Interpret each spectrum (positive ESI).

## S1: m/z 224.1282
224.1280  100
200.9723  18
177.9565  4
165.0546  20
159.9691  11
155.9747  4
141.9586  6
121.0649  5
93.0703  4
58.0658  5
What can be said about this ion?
Ion formula probably C12H18NO3+. Eluted at 12.8 min.

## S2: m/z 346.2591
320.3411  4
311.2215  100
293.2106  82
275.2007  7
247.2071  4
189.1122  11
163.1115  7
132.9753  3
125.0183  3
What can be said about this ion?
Ion formula probably C18H36NO5+. This ion alone may not settle the call. (p = 0.85). Eluted at 12.5 min.
Fragment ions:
163.1115 = C11H15O+ (C7H21NO4 lost)
189.1122 = C9H17O4+ (C9H19NO lost)
275.2007 = C18H27O2+ (H9NO3 lost)
293.2106 = C18H29O3+ (2 H2O + NH3 lost)
311.2215 = C18H31O4+ (H2O + NH3 lost)

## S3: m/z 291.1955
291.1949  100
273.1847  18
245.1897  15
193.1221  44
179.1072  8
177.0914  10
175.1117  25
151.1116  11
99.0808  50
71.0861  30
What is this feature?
A weak lead: FA 18:4;O2, C18H28O4, [M+H-H2O]+. (p = 0.51). Eluted at 13.6 min.
Fragment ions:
71.0861 = C5H11+
99.0808 = C6H11O+ (C12H16O2 lost)
151.1116 = C10H15O+ (C8H12O2 lost)
175.1117 = C12H15O+ (C6H12O2 lost)
177.0914 = C11H13O2+ (C7H14O lost)
179.1072 = C11H15O2+ (C7H12O lost)
193.1221 = C12H17O2+ (C6H10O lost)
245.1897 = C17H25O+ (CH2O2 lost)
273.1847 = C18H25O2+ (H2O lost)
291.1949 = C18H27O3+ (precursor)

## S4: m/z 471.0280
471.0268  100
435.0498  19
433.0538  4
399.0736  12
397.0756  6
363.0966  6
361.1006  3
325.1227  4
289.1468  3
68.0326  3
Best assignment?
No formula scored well. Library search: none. Eluted at 13.3 min.

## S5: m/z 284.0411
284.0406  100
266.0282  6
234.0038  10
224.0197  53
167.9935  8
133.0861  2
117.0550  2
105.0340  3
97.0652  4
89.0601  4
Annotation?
Likely COC(=O)C(C)(O)CSc1nc2ccccc2s1 (C12H13NO3S2, [M+H]+). Class: Benzothiazoles. (p = 0.77). Eluted at 11.7 min.
Fragment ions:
97.0652 = C6H9O+ (C6H5NO2S2 lost)
105.0340 = C7H5O+ (C5H9NO2S2 lost)
167.9935 = C7H6NS2+ from *Sc1nc2ccccc2s1
224.0197 = C10H10NOS2+ from *C(C)(O)CSc1nc2ccccc2s1
234.0038 = C11H8NOS2+ (CH6O2 lost)
284.0406 = C12H14NO3S2+ (precursor)
Possible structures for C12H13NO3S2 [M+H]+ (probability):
COC(=O)C(C)(O)CSc1nc2ccccc2s1, p=77%
other, p=23%

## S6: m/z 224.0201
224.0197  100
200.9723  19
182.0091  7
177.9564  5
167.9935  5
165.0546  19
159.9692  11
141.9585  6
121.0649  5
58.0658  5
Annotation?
Ion formula C10H10NOS2+; adduct and structure open. Eluted at 11.8 min.

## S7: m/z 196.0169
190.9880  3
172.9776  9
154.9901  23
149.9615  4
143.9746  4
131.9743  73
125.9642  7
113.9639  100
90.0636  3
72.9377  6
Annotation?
Likely inorganic or metal-containing ion. (p = 0.80). Eluted at 12.1 min.

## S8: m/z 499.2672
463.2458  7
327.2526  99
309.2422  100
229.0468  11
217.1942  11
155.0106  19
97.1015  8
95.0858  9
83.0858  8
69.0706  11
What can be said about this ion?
A weak lead: LPG 16:1;O, C22H43O10P, [M+H]+. (p = 0.51). Eluted at 13.4 min.
Fragment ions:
69.0706 = C5H9+
83.0858 = C6H11+
95.0858 = C7H11+
97.1015 = C7H13+
155.0106 = C3H8O5P+
217.1942 = C16H25+
229.0468 = C6H14O7P+
309.2422 = C19H33O3+ (C3H11O7P lost)
327.2526 = C19H35O4+ (C3H9O6P lost)
463.2458 = C22H40O8P+ (2 H2O lost)

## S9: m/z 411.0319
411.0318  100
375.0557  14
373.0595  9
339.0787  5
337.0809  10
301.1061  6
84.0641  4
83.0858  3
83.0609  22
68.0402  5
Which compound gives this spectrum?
Losses from the precursor: HCl to 375.0557. Low-mass fragments fit 83.0858 C6H11+, 83.0609 C4H7N2+. No formula scored well. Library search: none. Eluted at 12.2 min.

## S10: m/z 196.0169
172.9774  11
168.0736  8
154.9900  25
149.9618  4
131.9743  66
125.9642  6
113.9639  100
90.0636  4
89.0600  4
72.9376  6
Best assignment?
Likely inorganic or metal-containing ion. (p = 0.80). Eluted at 13.7 min.

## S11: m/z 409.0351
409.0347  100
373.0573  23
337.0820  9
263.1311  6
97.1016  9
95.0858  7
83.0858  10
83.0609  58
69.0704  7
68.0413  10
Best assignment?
Losses from the precursor: HCl to 373.0573. Low-mass fragments fit 97.1016 C7H13+, 95.0858 C7H11+, 83.0858 C6H11+, 83.0609 C4H7N2+, 69.0704 C5H9+. No formula scored well. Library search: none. Eluted at 12.2 min.

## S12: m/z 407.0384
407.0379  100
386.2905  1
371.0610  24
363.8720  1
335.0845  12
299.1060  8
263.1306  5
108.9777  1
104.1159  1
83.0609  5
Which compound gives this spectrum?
Losses from the precursor: HCl to 371.0610. Low-mass fragments fit 83.0609 C4H7N2+. No formula scored well. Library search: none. Eluted at 12.1 min.

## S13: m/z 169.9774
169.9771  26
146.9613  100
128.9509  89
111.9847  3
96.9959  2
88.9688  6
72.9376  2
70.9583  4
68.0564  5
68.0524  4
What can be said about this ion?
Likely inorganic or metal-containing ion. (p = 0.80). Eluted at 12.1 min.

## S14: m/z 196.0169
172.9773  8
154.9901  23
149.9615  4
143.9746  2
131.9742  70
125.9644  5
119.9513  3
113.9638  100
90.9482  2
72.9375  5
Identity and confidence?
Likely inorganic or metal-containing ion. (p = 0.80). Eluted at 11.8 min.

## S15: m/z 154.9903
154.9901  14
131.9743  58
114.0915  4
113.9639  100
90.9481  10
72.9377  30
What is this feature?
Likely inorganic or metal-containing ion. (p = 0.80). Eluted at 12.5 min.

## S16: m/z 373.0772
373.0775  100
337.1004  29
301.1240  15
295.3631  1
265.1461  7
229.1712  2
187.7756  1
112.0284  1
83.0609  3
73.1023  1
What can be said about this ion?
Losses from the precursor: HCl to 337.1004. Low-mass fragments fit 83.0609 C4H7N2+. No formula scored well. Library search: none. Eluted at 11.8 min.

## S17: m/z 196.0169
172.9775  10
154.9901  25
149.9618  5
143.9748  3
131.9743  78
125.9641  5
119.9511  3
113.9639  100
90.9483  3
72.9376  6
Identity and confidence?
Likely inorganic or metal-containing ion. (p = 0.80). Eluted at 12.9 min.

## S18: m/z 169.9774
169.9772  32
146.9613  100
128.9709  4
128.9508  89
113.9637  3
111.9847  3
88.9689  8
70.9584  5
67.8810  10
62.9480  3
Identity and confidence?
Likely inorganic or metal-containing ion. (p = 0.80). Eluted at 13.1 min.

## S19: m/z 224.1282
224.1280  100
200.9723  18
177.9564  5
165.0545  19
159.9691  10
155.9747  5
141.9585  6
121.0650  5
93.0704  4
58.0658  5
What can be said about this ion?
Ion formula probably C12H18NO3+. Eluted at 11.9 min.

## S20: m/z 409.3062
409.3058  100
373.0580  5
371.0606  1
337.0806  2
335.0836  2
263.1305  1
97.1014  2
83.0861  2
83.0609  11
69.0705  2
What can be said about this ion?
Low-mass fragments fit 97.1014 C7H13+, 83.0609 C4H7N2+. No formula scored well. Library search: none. Eluted at 12.1 min.

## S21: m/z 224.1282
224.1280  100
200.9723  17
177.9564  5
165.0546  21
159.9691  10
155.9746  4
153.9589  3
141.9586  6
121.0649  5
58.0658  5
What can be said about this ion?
Ion formula probably C12H18NO3+. Eluted at 13.9 min.

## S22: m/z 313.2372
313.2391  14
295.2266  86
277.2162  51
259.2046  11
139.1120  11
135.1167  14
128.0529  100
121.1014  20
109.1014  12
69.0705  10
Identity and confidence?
Ion formula C18H33O4+; adduct and structure open. (p = 1.00). Eluted at 12.0 min.
Fragment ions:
69.0705 = C5H9+
109.1014 = C8H13+
121.1014 = C9H13+ (C9H20O4 lost)
135.1167 = C10H15+ (C8H18O4 lost)
139.1120 = C9H15O+ (C9H18O3 lost)
277.2162 = C18H29O2+ (2 H2O lost)
295.2266 = C18H31O3+ (H2O lost)
313.2391 = C18H33O4+ (precursor)

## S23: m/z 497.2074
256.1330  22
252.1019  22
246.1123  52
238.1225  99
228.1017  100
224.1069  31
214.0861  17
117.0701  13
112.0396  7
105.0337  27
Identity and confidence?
[M+H]+ of C30H28N2O5; best candidate, uncertain: O=C(NC(COC(=O)C(Cc1ccccc1)NC(=O)c1ccco1)Cc1ccccc1)c1ccccc1. Class: Carboxylic acids and derivatives. (p = 0.67). Eluted at 13.7 min.
Fragment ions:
105.0337 = C7H5O+
112.0396 = C5H6NO2+
117.0701 = C9H9+
214.0861 = C13H12NO2+
224.1069 = C15H14NO+
228.1017 = C14H14NO2+
238.1225 = C16H16NO+
246.1123 = C14H16NO3+
252.1019 = C16H14NO2+
256.1330 = C16H18NO2+
Possible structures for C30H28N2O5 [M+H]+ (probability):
O=C(NC(COC(=O)C(Cc1ccccc1)NC(=O)c1ccco1)Cc1ccccc1)c1ccccc1, p=67%
other, p=33%

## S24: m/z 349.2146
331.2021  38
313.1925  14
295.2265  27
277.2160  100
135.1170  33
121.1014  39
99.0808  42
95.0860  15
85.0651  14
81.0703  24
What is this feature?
Losses from the precursor: 2 H2O to 313.1925. Low-mass fragments fit 135.1170 C10H15+, 121.1014 C9H13+, 99.0808 C6H11O+, 95.0860 C7H11+, 85.0651 C5H9O+, 81.0703 C6H9+. No formula scored well. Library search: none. Eluted at 12.0 min.

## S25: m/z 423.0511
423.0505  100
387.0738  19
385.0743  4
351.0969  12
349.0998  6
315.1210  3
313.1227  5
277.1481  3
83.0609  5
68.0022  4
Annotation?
Losses from the precursor: HCl to 387.0738. Low-mass fragments fit 83.0609 C4H7N2+. No formula scored well. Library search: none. Eluted at 12.5 min.

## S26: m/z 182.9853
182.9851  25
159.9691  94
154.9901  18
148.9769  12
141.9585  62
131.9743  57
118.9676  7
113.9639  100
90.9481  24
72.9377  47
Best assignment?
Likely inorganic or metal-containing ion. (p = 0.80). Eluted at 12.5 min.

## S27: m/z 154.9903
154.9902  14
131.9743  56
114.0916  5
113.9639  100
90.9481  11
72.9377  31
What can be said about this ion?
Likely inorganic or metal-containing ion. (p = 0.80). Eluted at 13.0 min.

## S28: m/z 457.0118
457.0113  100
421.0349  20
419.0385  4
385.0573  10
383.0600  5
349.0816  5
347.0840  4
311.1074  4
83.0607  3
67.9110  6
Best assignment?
Losses from the precursor: HCl to 421.0349. Low-mass fragments fit 83.0607 C4H7N2+. No formula scored well. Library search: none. Eluted at 12.9 min.

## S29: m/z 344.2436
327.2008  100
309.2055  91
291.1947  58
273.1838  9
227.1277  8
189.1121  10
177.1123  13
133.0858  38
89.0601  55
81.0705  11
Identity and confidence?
Ion formula probably C18H34NO5+. This ion alone may not settle the call. (p = 0.84). Eluted at 11.8 min.
Fragment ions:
81.0705 = C6H9+
189.1121 = C9H17O4+ (C9H17NO lost)
227.1277 = C12H19O4+ (C6H15NO lost)
291.1947 = C18H27O3+ (2 H2O + NH3 lost)
309.2055 = C18H29O4+ (H2O + NH3 lost)

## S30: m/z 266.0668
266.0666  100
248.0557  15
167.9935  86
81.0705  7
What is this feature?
[M+H]+ of C13H15NOS2; best candidate, uncertain: 2-(1,3-benzothiazol-2-ylsulfanyl)cyclohexan-1-ol, OC1CCCCC1Sc1nc2ccccc2s1. Class: Benzothiazoles. (p = 0.69). Eluted at 13.3 min.
Fragment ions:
81.0705 = C6H9+ (C7H7NOS2 lost)
167.9935 = C7H6NS2+ (C6H10O lost)
248.0557 = C13H14NS2+ (H2O lost)
266.0666 = C13H16NOS2+ (precursor)
Possible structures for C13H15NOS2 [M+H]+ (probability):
2-(1,3-benzothiazol-2-ylsulfanyl)cyclohexan-1-ol, OC1CCCCC1Sc1nc2ccccc2s1, p=69%
other, p=31%

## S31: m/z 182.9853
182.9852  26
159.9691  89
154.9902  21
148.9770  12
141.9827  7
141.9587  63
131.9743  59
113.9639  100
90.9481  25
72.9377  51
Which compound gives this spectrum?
Likely inorganic or metal-containing ion. (p = 0.80). Eluted at 14.0 min.

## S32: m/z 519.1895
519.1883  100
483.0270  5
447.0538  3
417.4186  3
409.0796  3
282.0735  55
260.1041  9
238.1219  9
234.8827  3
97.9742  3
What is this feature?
[M+Na]+ of C30H28N2O5; best candidate, uncertain: O=C(NC(COC(=O)C(Cc1ccccc1)NC(=O)c1ccco1)Cc1ccccc1)c1ccccc1. Class: Carboxylic acids and derivatives. (p = 0.59). Eluted at 13.8 min.
Fragment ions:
238.1219 = C16H16NO+
260.1041 = C16H15NNaO+
282.0735 = C14H13NNaO4+
409.0796 = C22H14N2NaO5+ (C8H14 lost)
519.1883 = C30H28N2NaO5+ (precursor)
Possible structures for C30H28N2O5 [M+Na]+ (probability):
O=C(NC(COC(=O)C(Cc1ccccc1)NC(=O)c1ccco1)Cc1ccccc1)c1ccccc1, p=59%
Cc1ccc(C)c(NC(=O)C(OC(=O)C(Cc2ccccc2)NC(=O)c2ccco2)c2ccccc2)c1, p=8%
other, p=33%

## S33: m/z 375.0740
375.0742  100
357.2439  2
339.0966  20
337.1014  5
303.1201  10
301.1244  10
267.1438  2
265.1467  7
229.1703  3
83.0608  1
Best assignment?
Losses from the precursor: HCl to 339.0966. Low-mass fragments fit 83.0608 C4H7N2+. No formula scored well. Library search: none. Eluted at 12.0 min.

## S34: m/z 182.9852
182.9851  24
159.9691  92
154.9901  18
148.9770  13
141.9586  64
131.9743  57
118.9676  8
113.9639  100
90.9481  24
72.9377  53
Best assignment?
Likely inorganic or metal-containing ion. (p = 0.80). Eluted at 13.1 min.

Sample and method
Organism or sample type: Solanum
Mass spectrometer: Q Exactive Plus
Preparation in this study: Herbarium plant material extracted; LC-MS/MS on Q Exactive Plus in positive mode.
Method: positive mode, Q Exactive Plus
Material: herbarium plant specimen
Title: RFA Herbarium Solanum samples 2018
Tags: Solanum, Herbarium
